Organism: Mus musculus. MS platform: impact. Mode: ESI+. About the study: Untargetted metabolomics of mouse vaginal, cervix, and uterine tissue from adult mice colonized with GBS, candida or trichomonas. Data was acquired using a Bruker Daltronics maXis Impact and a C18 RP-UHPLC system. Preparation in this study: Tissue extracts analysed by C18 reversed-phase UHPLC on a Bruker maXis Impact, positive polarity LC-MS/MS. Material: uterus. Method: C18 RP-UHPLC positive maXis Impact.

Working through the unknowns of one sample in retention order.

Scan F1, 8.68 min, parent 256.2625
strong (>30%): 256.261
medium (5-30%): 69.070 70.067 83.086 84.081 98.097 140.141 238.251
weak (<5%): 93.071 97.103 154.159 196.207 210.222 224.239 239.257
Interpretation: Neutral losses: C2H6O to 210.222. Small ions: 98.097 C6H12N+, 84.081 C5H10N+, 83.086 C6H11+.

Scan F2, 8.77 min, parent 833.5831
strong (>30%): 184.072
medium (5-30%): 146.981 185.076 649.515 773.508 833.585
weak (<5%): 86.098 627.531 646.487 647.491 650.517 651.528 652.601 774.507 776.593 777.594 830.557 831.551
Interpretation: Best ion formula, uncertain: C47H82N2O8P+. This ion alone may not settle the call.

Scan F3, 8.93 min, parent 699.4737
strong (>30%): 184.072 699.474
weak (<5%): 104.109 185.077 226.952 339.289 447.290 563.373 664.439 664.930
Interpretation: Best ion formula, uncertain: C37H68N2O8P+. A better scan would help confirm this.

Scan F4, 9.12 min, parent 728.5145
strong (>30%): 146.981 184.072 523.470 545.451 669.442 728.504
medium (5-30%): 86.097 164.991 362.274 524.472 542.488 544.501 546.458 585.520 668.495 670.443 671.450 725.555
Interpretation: Neutral losses: C3H9N to 669.442, C2H4O2 to 668.495. Small ions: 86.097 C5H12N+.

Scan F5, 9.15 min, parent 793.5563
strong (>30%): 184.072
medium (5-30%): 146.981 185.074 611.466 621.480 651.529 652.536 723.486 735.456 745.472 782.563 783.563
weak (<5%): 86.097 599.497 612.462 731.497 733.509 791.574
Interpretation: Best ion formula, uncertain: C45H79NO8P+. What was isolated is the M+1 isotope of that ion.

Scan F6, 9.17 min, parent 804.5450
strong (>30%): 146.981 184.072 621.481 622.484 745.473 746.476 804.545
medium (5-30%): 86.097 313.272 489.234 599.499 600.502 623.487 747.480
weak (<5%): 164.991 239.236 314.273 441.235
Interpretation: Neutral losses: C3H9N to 745.473. Small ions: 86.097 C5H12N+.

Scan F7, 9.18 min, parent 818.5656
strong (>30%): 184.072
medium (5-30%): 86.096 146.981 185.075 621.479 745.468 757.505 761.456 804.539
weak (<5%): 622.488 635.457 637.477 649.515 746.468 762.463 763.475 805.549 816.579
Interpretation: Best ion formula, uncertain: C45H82NNaO8P+. A better scan would help confirm this. Confidence 0.77.
Assigned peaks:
86.096: C5H12N+
637.477: C39H67NaO3P+

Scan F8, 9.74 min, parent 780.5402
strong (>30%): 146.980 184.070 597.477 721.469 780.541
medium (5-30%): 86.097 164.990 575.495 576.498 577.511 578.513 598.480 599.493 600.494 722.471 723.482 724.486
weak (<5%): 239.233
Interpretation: Neutral losses: C3H9N to 721.469. Small ions: 86.097 C5H12N+.

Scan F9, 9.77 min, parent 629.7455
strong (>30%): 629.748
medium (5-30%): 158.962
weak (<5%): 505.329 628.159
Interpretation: Likely inorganic or metal-containing ion. A better scan would help confirm this. Confidence 0.78.

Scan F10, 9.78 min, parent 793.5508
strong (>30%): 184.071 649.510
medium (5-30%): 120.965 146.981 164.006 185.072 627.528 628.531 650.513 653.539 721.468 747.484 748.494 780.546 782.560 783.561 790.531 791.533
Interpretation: Best ion formula, uncertain: C44H78N2O8P+. This ion alone may not settle the call.

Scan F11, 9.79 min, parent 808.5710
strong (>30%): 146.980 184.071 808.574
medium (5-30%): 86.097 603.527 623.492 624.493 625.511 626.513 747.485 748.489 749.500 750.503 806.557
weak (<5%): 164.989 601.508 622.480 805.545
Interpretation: Neutral losses: C3H9N to 749.500. Small ions: 86.097 C5H12N+.

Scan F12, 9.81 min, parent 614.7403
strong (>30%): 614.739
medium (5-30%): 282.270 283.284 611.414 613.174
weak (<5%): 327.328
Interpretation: Likely inorganic or metal-containing ion. A better scan would help confirm this. Confidence 0.77.

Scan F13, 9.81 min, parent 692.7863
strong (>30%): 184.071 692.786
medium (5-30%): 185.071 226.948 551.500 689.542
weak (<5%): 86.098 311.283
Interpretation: Likely inorganic or metal-containing ion. A better scan would help confirm this. Confidence 0.77.

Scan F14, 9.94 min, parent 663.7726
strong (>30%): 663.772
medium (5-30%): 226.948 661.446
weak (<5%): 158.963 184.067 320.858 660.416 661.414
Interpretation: Likely inorganic or metal-containing ion. A better scan would help confirm this. Confidence 0.72.

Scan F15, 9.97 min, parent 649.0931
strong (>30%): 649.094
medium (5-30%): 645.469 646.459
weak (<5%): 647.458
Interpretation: Likely inorganic or metal-containing ion. A better scan would help confirm this. Confidence 0.78.
